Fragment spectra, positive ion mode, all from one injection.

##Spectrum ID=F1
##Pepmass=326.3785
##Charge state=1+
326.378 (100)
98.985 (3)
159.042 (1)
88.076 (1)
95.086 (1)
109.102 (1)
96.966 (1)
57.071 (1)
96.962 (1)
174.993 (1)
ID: Ion formula probably C22H48N+. RT = 3.2 min Collision energy 27.5.

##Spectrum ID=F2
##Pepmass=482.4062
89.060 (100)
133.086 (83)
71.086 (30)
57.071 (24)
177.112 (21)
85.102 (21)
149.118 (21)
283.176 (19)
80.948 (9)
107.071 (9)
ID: Likely formula C25H52O7 ([M+NH4]+, ion C25H56NO7+). RT = 3.2 min Collision energy 27.5.
Possible structures for C25H52O7 [M+NH4]+ (probability): 0.23 CCCCCCCCCCCCCOCCOCCOCCOCCOCCOCCO; 0.06 CCCCCCCCCCCC(C)OCCOCCOCCOCCOCCOCCO (in silico); 0.71 none of these
Annotated peaks: m/z 283.176 C12H27O7+; m/z 149.118 C7H17O3+; m/z 107.071 C4H11O3+; m/z 85.102 C6H13+; m/z 71.086 C5H11+; m/z 57.071 C4H9+

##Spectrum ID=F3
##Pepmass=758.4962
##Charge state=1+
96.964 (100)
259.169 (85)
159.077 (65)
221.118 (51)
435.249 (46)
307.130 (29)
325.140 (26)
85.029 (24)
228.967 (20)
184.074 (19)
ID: Fragments with one fitting formula: 159.077 C6H11N2O3+, 85.029 C4H5O2+. RT = 3.1 min Collision energy 27.5.

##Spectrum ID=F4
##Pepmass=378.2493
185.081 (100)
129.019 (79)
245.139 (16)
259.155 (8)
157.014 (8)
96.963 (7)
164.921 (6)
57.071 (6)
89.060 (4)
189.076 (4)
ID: Likely Tributyl citrate, CCCCOC(=O)CC(O)(CC(=O)OCCCC)C(=O)OCCCC (C18H32O7, [M+NH4]+). Likely class: Carboxylic acids and derivatives. RT = 3.3 min Collision energy 27.5.
Possible structures for C18H32O7 [M+NH4]+ (probability): 0.72 Tributyl citrate, CCCCOC(=O)CC(O)(CC(=O)OCCCC)C(=O)OCCCC; 0.05 tris(2-methylpropyl) 2-hydroxypropane-1,2,3-tricarboxylate, CC(C)COC(=O)CC(O)(CC(=O)OCC(C)C)C(=O)OCC(C)C; 0.03 dibutyl 2-(1-butylperoxyethenyl)-2-hydroxybutanedioate, C=C(OOCCCC)C(O)(CC(=O)OCCCC)C(=O)OCCCC; 0.20 none of these
Annotated peaks: m/z 259.155 C13H23O5+; m/z 245.139 C12H21O5+ (*C(O)(CC(=O)OCCCC)C(=O)OCCCC); m/z 185.081 C9H13O4+; m/z 157.014 C6H5O5+; m/z 129.019 C5H5O4+; m/z 89.060 C4H9O2+; m/z 57.071 C4H9+ (*CCCC)

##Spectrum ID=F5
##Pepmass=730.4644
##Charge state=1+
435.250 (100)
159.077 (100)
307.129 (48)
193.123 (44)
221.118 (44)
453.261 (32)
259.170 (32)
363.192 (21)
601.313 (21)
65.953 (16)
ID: Likely formula C40H60N2O9 ([M+NH4]+, ion C40H64N3O9+). Likely class: Carboxylic acids and derivatives. RT = 3.3 min Collision energy 27.5.
Possible structures for C40H60N2O9 [M+NH4]+ (probability): 0.07 CC(C)(C)c1cc(CCC(=O)OCCNC(=O)C(=O)NCCOC(=O)CCc2cc(C(C)(C)C)c(O)c(C(C)(C)CO)c2)cc(C(C)(C)C)c1O (in silico); 0.04 CC(C)(C)c1cc(CCC(=O)OCCNC(=O)C(=O)NCCOC(=O)CCc2cc(C(C)(C)C)c(O)c(C(C)(C)C)c2O)cc(C(C)(C)C)c1O (in silico); 0.89 none of these
Annotated peaks: m/z 601.313 C32H45N2O9+; m/z 453.261 C23H37N2O7+; m/z 435.250 C23H35N2O6+; m/z 363.192 C19H27N2O5+; m/z 307.129 C15H19N2O5+; m/z 259.170 C17H23O2+; m/z 221.118 C13H17O3+; m/z 193.123 C12H17O2+; m/z 159.077 C6H11N2O3+

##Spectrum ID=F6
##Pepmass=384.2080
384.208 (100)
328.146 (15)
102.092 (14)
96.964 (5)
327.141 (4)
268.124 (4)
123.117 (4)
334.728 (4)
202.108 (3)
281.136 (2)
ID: Composition C18H32NaO7+; not identified further. The selected precursor is its M+1 isotope peak. RT = 3.1 min Collision energy 27.5.

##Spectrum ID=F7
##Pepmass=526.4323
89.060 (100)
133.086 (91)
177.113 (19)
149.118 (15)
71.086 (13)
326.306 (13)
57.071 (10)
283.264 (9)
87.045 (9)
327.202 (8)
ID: Likely formula C27H56O8 ([M+NH4]+, ion C27H60NO8+). Likely class: Organooxygen compounds. RT = 3.2 min Collision energy 27.5.
Possible structures for C27H56O8 [M+NH4]+ (probability): 0.13 CCCCCCCCCCCCCOCCOCCOCCOCCOCCOCCOCCO; 0.07 CC(C)CCCCCCCCCCOCCOCCOCCOCCOCCOCCOCCO; 0.04 CCCCCCCCCCCC(C)OCCOCCOCCOCCOCCOCCOCCO (in silico); 0.76 none of these
Annotated peaks: m/z 327.202 C14H31O8+; m/z 283.264 C18H35O2+; m/z 149.118 C7H17O3+; m/z 87.045 C4H7O2+; m/z 71.086 C5H11+; m/z 57.071 C4H9+

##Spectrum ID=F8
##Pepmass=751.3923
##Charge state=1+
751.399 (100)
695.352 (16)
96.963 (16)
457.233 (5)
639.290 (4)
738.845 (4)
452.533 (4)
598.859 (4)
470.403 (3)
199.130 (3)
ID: Ion formula probably C40H60KN2O9+. Another ion of the same compound would help confirm this. RT = 3.1 min Collision energy 27.5.

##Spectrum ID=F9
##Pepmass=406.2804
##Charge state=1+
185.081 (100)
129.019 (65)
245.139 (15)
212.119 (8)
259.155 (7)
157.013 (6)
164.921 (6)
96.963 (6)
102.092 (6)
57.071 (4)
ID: Tentatively CCCCCCOC(=O)C(O)(CC(=O)OCCCC)CC(=O)OCCCC or a related isomer (C20H36O7, [M+NH4]+). RT = 3.3 min Collision energy 27.5.
Possible structures for C20H36O7 [M+NH4]+ (probability): 0.41 CCCCCCOC(=O)C(O)(CC(=O)OCCCC)CC(=O)OCCCC; 0.07 CCCCCCOC(=O)CC(O)(CC(=O)OCCCC)C(=O)OCCCC (in silico); 0.52 none of these
Annotated peaks: m/z 259.155 C13H23O5+; m/z 245.139 C12H21O5+; m/z 185.081 C9H13O4+; m/z 157.013 C6H5O5+; m/z 129.019 C5H5O4+; m/z 57.071 C4H9+

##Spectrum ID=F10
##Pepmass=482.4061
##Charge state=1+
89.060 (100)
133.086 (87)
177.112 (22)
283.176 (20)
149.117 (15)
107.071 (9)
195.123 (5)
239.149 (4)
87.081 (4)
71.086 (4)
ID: Likely formula C25H52O7 ([M+NH4]+, ion C25H56NO7+). Likely class: Organooxygen compounds. RT = 3.3 min Collision energy 27.5.
Possible structures for C25H52O7 [M+NH4]+ (probability): 0.15 CCCCCCCCCCCCCOCCOCCOCCOCCOCCOCCO; 0.08 CCCCCCCCCCCC(C)OCCOCCOCCOCCOCCOCCO (in silico); 0.77 none of these
Annotated peaks: m/z 283.176 C12H27O7+; m/z 239.149 C10H23O6+; m/z 195.123 C8H19O5+; m/z 149.117 C7H17O3+; m/z 107.071 C4H11O3+

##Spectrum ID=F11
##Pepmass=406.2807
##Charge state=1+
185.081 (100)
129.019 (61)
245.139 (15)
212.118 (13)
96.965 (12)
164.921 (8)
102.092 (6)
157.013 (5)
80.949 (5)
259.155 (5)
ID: Tentatively CCCCCCOC(=O)C(O)(CC(=O)OCCCC)CC(=O)OCCCC or a related isomer (C20H36O7, [M+NH4]+). Likely class: Carboxylic acids and derivatives. RT = 3.1 min Collision energy 27.5.
Possible structures for C20H36O7 [M+NH4]+ (probability): 0.41 CCCCCCOC(=O)C(O)(CC(=O)OCCCC)CC(=O)OCCCC; 0.07 CCCCCCOC(=O)CC(O)(CC(=O)OCCCC)C(=O)OCCCC (in silico); 0.52 none of these
Annotated peaks: m/z 259.155 C13H23O5+; m/z 245.139 C12H21O5+; m/z 185.081 C9H13O4+; m/z 157.013 C6H5O5+; m/z 129.019 C5H5O4+

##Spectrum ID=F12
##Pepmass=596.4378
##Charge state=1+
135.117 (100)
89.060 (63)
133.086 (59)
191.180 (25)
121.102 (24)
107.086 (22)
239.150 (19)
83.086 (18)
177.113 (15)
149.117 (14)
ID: Ion formula probably C30H62NO10+. RT = 3.2 min Collision energy 27.5.
Annotated peaks: m/z 239.150 C10H23O6+; m/z 191.180 C14H23+; m/z 177.113 C8H17O4+; m/z 149.117 C7H17O3+; m/z 135.117 C10H15+; m/z 133.086 C6H13O3+; m/z 121.102 C9H13+; m/z 107.086 C8H11+; m/z 89.060 C4H9O2+; m/z 83.086 C6H11+

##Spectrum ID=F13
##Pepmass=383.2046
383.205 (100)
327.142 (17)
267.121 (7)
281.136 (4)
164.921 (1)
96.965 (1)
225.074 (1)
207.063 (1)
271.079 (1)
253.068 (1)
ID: Composition C18H32NaO7+; not identified further. RT = 3.1 min Collision energy 27.5.

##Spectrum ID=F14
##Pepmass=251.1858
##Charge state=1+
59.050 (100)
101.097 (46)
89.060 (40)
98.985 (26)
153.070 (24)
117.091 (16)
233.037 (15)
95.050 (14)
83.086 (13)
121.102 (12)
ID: Fragments with one fitting formula: 117.091 C6H13O2+, 101.097 C6H13O+, 89.060 C4H9O2+. Possible markers: 89.060 (polyethylene glycol unit). The spectrum may be mixed. RT = 3.1 min Collision energy 27.5.

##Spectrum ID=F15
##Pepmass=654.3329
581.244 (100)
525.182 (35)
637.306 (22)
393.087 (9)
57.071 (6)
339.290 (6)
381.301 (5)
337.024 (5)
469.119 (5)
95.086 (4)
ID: Ion formula probably C33H54NO8P2+. RT = 3.2 min Collision energy 27.5.
Possible structures for C33H50O8P2 [M+NH4]+ (probability): 0.28 CC(C)(C)c1ccc(OP2(=O)OCC3(CO2)COP(=O)(Oc2ccc(C(C)(C)C)cc2C(C)(C)C)OC3)c(C(C)(C)C)c1; 0.72 none of these
Annotated peaks: m/z 581.244 C29H43O8P2+ loss of C4H11N; m/z 525.182 C25H35O8P2+; m/z 469.119 C21H27O8P2+; m/z 393.087 C15H23O8P2+; m/z 381.301 C23H41O4+; m/z 339.290 C21H39O3+; m/z 337.024 C11H15O8P2+; m/z 95.086 C7H11+; m/z 57.071 C4H9+

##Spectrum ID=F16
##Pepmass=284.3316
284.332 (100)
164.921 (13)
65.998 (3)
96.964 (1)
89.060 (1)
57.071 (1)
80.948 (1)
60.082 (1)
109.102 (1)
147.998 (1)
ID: Ion formula probably C19H42N+. This spectrum alone may not be enough to confirm it. RT = 3.2 min Collision energy 27.5.

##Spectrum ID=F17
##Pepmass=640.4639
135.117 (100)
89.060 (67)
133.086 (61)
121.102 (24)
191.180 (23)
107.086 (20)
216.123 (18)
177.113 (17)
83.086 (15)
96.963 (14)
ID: Ion formula probably C32H66NO11+. This spectrum alone may not be enough to confirm it. RT = 3.2 min Collision energy 27.5.
Annotated peaks: m/z 216.123 C10H18NO4+; m/z 191.180 C14H23+; m/z 177.113 C8H17O4+; m/z 135.117 C10H15+; m/z 133.086 C6H13O3+; m/z 121.102 C9H13+; m/z 107.086 C8H11+; m/z 89.060 C4H9O2+; m/z 83.086 C6H11+

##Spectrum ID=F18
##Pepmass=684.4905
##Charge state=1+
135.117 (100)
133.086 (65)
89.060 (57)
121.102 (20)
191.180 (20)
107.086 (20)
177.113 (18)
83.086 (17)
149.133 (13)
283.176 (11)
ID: Likely formula C34H66O12 ([M+NH4]+, ion C34H70NO12+). RT = 3.2 min Collision energy 27.5.
Possible structures for C34H66O12 [M+NH4]+ (probability): 0.35 CC(C)CC(C)(C#CC(C)(CC(C)C)OCCOCCOCCOCCOCCO)OCCOCCOCCOCCOCCO; 0.65 none of these
Annotated peaks: m/z 283.176 C12H27O7+; m/z 191.180 C14H23+; m/z 177.113 C8H17O4+; m/z 149.133 C11H17+; m/z 135.117 C10H15+; m/z 133.086 C6H13O3+; m/z 121.102 C9H13+; m/z 107.086 C8H11+; m/z 89.060 C4H9O2+; m/z 83.086 C6H11+

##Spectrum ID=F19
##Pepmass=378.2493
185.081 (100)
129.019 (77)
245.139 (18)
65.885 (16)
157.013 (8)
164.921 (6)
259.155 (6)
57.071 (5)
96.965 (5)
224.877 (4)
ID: Likely Tributyl citrate, CCCCOC(=O)CC(O)(CC(=O)OCCCC)C(=O)OCCCC (C18H32O7, [M+NH4]+). Likely class: Carboxylic acids and derivatives. RT = 3.1 min Collision energy 27.5.
Possible structures for C18H32O7 [M+NH4]+ (probability): 0.72 Tributyl citrate, CCCCOC(=O)CC(O)(CC(=O)OCCCC)C(=O)OCCCC; 0.05 tris(2-methylpropyl) 2-hydroxypropane-1,2,3-tricarboxylate, CC(C)COC(=O)CC(O)(CC(=O)OCC(C)C)C(=O)OCC(C)C; 0.03 dibutyl 2-(1-butylperoxyethenyl)-2-hydroxybutanedioate, C=C(OOCCCC)C(O)(CC(=O)OCCCC)C(=O)OCCCC; 0.20 none of these
Annotated peaks: m/z 259.155 C13H23O5+; m/z 245.139 C12H21O5+ (*C(O)(CC(=O)OCCCC)C(=O)OCCCC); m/z 185.081 C9H13O4+; m/z 157.013 C6H5O5+; m/z 129.019 C5H5O4+; m/z 57.071 C4H9+ (*CCCC)

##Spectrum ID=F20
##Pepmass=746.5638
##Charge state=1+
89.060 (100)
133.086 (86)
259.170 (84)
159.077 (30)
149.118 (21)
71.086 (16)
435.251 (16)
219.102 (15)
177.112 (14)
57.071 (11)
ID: Likely formula C37H76O13 ([M+NH4]+, ion C37H80NO13+). RT = 3.1 min Collision energy 27.5.
Possible structures for C37H76O13 [M+NH4]+ (probability): 0.19 CCCCCCCCCCCCCOCCOCCOCCOCCOCCOCCOCCOCCOCCOCCOCCOCCO; 0.07 CCCCCCCCCCOCCOCCOCCOCCOCCOCCOCCOCCOCCOCCOCCOCCOC(C)C; 0.74 none of these
Annotated peaks: m/z 259.170 C17H23O2+; m/z 219.102 C13H15O3+; m/z 177.112 C8H17O4+; m/z 149.118 C7H17O3+; m/z 133.086 C6H13O3+; m/z 89.060 C4H9O2+; m/z 71.086 C5H11+; m/z 57.071 C4H9+

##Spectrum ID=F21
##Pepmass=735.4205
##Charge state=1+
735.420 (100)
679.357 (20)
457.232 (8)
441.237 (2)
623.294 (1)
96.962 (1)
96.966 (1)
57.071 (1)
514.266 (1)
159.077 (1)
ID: Ion formula probably C40H60N2NaO9+. A better scan would help confirm this. RT = 3.1 min Collision energy 27.5.

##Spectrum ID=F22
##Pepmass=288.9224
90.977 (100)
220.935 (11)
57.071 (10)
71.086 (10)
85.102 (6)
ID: Likely inorganic or metal-containing ion. RT = 3.2 min Collision energy 27.5.

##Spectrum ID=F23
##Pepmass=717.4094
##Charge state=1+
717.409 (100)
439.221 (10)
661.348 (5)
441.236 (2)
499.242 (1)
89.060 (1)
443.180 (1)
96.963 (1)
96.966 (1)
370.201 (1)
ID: Neutral losses: C4H8 to 661.348. Fragments with one fitting formula: 89.060 C4H9O2+. RT = 3.2 min Collision energy 27.5.

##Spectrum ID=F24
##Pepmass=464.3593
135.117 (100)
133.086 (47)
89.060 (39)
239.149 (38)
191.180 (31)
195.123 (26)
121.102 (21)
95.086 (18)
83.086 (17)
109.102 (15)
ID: Ion formula probably C24H50NO7+. This spectrum alone may not be enough to confirm it. RT = 3.1 min Collision energy 27.5.
Possible structures for C24H46O7 [M+NH4]+ (probability): 0.48 Tetraethylene glycol di(2-ethylhexanoate), CCCCC(CC)C(=O)OCCOCCOCCOCCOC(=O)C(CC)CCCC; 0.03 2-[2-[2-(2-octanoyloxyethoxy)ethoxy]ethoxy]ethyl octanoate, CCCCCCCC(=O)OCCOCCOCCOCCOC(=O)CCCCCCC; 0.49 none of these
Annotated peaks: m/z 239.149 C10H23O6+; m/z 195.123 C8H19O5+; m/z 191.180 C14H23+; m/z 135.117 C10H15+; m/z 121.102 C9H13+; m/z 109.102 C8H13+; m/z 95.086 C7H11+; m/z 83.086 C6H11+

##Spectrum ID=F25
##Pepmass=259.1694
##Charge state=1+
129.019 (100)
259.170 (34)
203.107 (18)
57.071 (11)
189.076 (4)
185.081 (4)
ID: Ion formula probably C17H23O2+. Possibly formed in the source. Much of the strong signal is not assigned to this ion. RT = 3.3 min Collision energy 27.5.

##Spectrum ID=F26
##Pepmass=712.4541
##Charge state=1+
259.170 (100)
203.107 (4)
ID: Ion formula probably C40H62N3O8+. Another ion of the same compound would help confirm this. RT = 3.2 min Collision energy 27.5.
Annotated peaks: m/z 259.170 C17H23O2+

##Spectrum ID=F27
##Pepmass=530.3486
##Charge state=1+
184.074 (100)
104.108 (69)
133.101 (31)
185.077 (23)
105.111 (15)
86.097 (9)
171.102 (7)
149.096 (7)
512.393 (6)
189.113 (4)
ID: Candidate ion formulas, none certain: C31H48NO6+ (score 0.88, explains 71%). Assuming C31H48NO6+: fragments: 189.113 C9H17O4+, 171.102 C9H15O3+, 149.096 C10H13O+, 133.101 C10H13+, 104.108 C5H14NO+, 86.097 C5H12N+. The spectrum may be mixed. RT = 3.3 min Collision energy 27.5.

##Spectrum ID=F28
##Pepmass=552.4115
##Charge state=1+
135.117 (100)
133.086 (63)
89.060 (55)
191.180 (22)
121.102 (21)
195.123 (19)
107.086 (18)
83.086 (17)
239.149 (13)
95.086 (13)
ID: Ion formula probably C28H58NO9+. RT = 3.2 min Collision energy 27.5.
Annotated peaks: m/z 239.149 C10H23O6+; m/z 195.123 C8H19O5+; m/z 191.180 C14H23+; m/z 135.117 C10H15+; m/z 133.086 C6H13O3+; m/z 121.102 C9H13+; m/z 107.086 C8H11+; m/z 95.086 C7H11+; m/z 89.060 C4H9O2+; m/z 83.086 C6H11+

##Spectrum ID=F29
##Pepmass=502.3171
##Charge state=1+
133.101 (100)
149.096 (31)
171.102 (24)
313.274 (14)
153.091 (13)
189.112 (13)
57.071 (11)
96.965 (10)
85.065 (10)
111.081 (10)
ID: Likely CCCc1ccc(C2OC(C(O)CO)C3OC(c4ccc(CCC)cc4)OC(CCC)C3O2)cc1 (C29H40O6, [M+NH4]+). Likely class: Benzene and substituted derivatives. RT = 3.3 min Collision energy 27.5.
Possible structures for C29H40O6 [M+NH4]+ (probability): 0.76 CCCc1ccc(C2OC(C(O)CO)C3OC(c4ccc(CCC)cc4)OC(CCC)C3O2)cc1; 0.24 none of these
Annotated peaks: m/z 189.112 C9H17O4+; m/z 171.102 C9H15O3+; m/z 153.091 C9H13O2+; m/z 149.096 C10H13O+; m/z 133.101 C10H13+; m/z 111.081 C7H11O+; m/z 85.065 C5H9O+; m/z 57.071 C4H9+

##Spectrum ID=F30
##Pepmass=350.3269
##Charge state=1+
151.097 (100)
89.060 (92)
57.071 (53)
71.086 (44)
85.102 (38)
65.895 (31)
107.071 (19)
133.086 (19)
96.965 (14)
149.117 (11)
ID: Tentatively 2-[2-(2-tridecoxyethoxy)ethoxy]ethanol, CCCCCCCCCCCCCOCCOCCOCCO or a related isomer (C19H40O4, [M+NH4]+). Likely class: Organooxygen compounds. RT = 3.2 min Collision energy 27.5.
Possible structures for C19H40O4 [M+NH4]+ (probability): 0.56 2-[2-(2-tridecoxyethoxy)ethoxy]ethanol, CCCCCCCCCCCCCOCCOCCOCCO; 0.07 2-[2-[2-(11-methyldodecoxy)ethoxy]ethoxy]ethanol, CC(C)CCCCCCCCCCOCCOCCOCCO; 0.37 none of these
Annotated peaks: m/z 151.097 C6H15O4+; m/z 149.117 C7H17O3+; m/z 107.071 C4H11O3+; m/z 85.102 C6H13+; m/z 71.086 C5H11+; m/z 57.071 C4H9+

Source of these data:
Source: Homo sapiens
Acquired on: Thermo Q Exactive Orbitrap
Extract: acetonitrile phase (polar lipids)
Clinical group: healthy
Material: adipose tissue
Sample: extraction phase: ACN; sample source: Abdominal WAT; chromatography: Reversed phase; Thermo Accucore C18 (150 x 2.1mm,2.6um)
Dataset: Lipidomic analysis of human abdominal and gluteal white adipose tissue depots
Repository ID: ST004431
